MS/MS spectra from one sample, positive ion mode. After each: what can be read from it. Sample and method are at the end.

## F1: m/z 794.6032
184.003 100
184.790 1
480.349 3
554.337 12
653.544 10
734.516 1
Tentatively the lipid PC O-38:5 (C46H84NO7P, [M+H]+). Eluted at 1265 s.
Peak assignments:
- m/z 554.337 C30H51O7P+•

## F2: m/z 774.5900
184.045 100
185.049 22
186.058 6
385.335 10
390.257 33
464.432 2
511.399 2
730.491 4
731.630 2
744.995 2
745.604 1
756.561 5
Tentative composition C46H80NO8+. Eluted at 1204 s.
Peak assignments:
- m/z 184.045 C4H10NO7+

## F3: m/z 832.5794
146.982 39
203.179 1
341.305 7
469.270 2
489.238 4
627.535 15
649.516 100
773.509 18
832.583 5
Tentatively the lipid PC 38:4 (C46H84NO8P, [M+Na]+). Eluted at 1246 s.
Peak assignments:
- m/z 146.982 C2H5NaO4P+
- m/z 341.305 C21H41O3+
- m/z 489.238 C25H39NaO6P+
- m/z 627.535 C41H71O4+
- m/z 773.509 C43H75NaO8P+ loss of C3H9N
- m/z 832.583 C46H84NNaO8P+ precursor

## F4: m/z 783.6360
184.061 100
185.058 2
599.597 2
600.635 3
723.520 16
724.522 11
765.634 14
Probably SM 40:3;O2, C45H87N2O6P, as [M+H]+. Eluted at 1249 s.

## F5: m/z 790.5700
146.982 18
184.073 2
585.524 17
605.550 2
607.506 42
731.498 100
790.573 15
Likely formula C44H82NO7P ([M+Na]+, ion C44H82NNaO7P+). Likely class: Glycerophospholipids. Eluted at 1206 s.
Peak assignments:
- m/z 146.982 C2H5NaO4P+
- m/z 731.498 C41H73NaO7P+ loss of C3H9N
- m/z 790.573 C44H82NNaO7P+ precursor

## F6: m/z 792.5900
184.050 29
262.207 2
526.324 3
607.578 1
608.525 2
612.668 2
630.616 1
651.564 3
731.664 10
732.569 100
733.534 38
Tentatively the lipid PC 38:4 (C46H84NO8P, [M+H-H2O]+). Eluted at 1208 s.
Peak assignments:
- m/z 732.569 C44H79NO5P+ loss of C2H4O2

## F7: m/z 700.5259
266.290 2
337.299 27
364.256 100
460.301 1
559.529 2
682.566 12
Tentative composition C39H75NO7P+. A better scan would help confirm this. Much of the strong signal is not assigned to this ion. Eluted at 1231 s.

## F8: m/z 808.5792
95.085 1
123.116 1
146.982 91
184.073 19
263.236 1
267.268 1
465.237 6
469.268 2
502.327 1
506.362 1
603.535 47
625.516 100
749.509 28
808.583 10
Likely formula C44H84NO8P ([M+Na]+, ion C44H84NNaO8P+). Likely class: Glycerophospholipids. Eluted at 1268 s.
Peak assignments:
- m/z 146.982 C2H5NaO4P+
- m/z 465.237 C23H39NaO6P+
- m/z 603.535 C39H71O4+
- m/z 749.509 C41H75NaO8P+ loss of C3H9N
- m/z 808.583 C44H84NNaO8P+ precursor

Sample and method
Source: Homo sapiens
Mass spectrometer: LTQ Velos ETD
Method: LC-MS/MS lipidomics, positive mode
Clinical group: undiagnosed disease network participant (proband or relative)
Material: blood plasma
Data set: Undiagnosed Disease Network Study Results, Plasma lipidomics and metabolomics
